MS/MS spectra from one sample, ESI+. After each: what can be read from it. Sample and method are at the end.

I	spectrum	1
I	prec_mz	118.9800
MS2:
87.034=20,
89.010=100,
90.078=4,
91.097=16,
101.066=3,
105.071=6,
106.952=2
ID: Reads as inorganic or metal-containing ion. This scan alone may not settle the call. (p = 0.78). Retention 12.9 min.

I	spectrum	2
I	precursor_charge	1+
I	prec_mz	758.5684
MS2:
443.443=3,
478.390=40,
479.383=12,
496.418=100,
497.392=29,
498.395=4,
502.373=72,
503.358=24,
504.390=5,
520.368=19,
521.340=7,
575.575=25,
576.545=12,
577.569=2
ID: Best ion formula, uncertain: C42H81NO8P+. This scan alone may not settle the call. Retention 13.2 min.

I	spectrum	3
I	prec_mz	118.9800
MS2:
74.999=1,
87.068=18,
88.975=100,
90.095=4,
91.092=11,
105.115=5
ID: Reads as inorganic or metal-containing ion. This scan alone may not settle the call. (p = 0.78). Retention 13.0 min.

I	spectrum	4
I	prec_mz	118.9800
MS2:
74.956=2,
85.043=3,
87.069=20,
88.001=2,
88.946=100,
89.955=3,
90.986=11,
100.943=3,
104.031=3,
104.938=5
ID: Reads as inorganic or metal-containing ion. (p = 0.65). Retention 13.0 min.

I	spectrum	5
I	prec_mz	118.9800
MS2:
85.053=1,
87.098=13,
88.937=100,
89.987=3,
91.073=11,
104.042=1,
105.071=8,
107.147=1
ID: Reads as inorganic or metal-containing ion. This scan alone may not settle the call. (p = 0.78). Retention 13.0 min.

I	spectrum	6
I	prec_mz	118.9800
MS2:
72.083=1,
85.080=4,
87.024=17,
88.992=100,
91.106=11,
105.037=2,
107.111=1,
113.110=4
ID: Reads as inorganic or metal-containing ion. This scan alone may not settle the call. (p = 0.78). Retention 13.0 min.

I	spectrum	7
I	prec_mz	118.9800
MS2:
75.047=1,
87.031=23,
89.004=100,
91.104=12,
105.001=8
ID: Reads as inorganic or metal-containing ion. This scan alone may not settle the call. (p = 0.78). Retention 12.6 min.

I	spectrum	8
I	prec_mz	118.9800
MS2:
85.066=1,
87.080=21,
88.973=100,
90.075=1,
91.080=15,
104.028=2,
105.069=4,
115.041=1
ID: Reads as inorganic or metal-containing ion. This scan alone may not settle the call. (p = 0.78). Retention 13.1 min.

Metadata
Species: Homo sapiens
Mass spectrometer: LTQ Orbitrap Velos (Thermo Scientific)
Material: maternal plasma
Title: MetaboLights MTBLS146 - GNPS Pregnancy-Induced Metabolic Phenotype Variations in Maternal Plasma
